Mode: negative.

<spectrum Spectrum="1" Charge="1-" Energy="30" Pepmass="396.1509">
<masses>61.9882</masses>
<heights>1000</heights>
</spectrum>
Candidate ion formulas, none certain: C15H26NO11- (score 0.77, explains 45%). tR 644 s.

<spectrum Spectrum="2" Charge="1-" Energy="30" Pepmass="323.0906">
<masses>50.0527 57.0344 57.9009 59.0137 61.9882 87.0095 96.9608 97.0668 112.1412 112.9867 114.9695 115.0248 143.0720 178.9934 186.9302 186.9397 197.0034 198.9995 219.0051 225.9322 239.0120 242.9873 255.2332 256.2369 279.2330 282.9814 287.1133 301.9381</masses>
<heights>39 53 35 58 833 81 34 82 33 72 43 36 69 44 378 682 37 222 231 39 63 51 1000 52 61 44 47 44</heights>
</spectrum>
Low-mass fragments fit 143.0720 C7H11O3-, 87.0095 C3H3O3-, 59.0137 C2H3O2-, 57.0344 C3H5O-. The spectrum may be mixed. tR 645 s.

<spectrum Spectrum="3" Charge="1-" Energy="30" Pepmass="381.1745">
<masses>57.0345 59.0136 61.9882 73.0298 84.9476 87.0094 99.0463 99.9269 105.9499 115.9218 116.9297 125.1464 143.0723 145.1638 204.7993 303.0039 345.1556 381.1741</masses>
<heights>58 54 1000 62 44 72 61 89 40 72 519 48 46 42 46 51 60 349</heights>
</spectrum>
Low-mass fragments fit 87.0094 C3H3O3-, 73.0298 C3H5O2-, 59.0136 C2H3O2-, 57.0345 C3H5O-. tR 644 s.

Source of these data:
Sample origin: Homo sapiens
MS platform: Thermo Q Exactive Orbitrap
Preparation in this study: Cells scraped, lipids extracted with methanol/MTBE/water, upper phase dried; reversed-phase C18 LC on Thermo Q Exactive Orbitrap with positive/negative polarity switching.
Extract: methanol/MTBE/water lipid extraction (upper MTBE phase)
Strain: MiaPaCa-2
Material: pancreatic cancer cells
Run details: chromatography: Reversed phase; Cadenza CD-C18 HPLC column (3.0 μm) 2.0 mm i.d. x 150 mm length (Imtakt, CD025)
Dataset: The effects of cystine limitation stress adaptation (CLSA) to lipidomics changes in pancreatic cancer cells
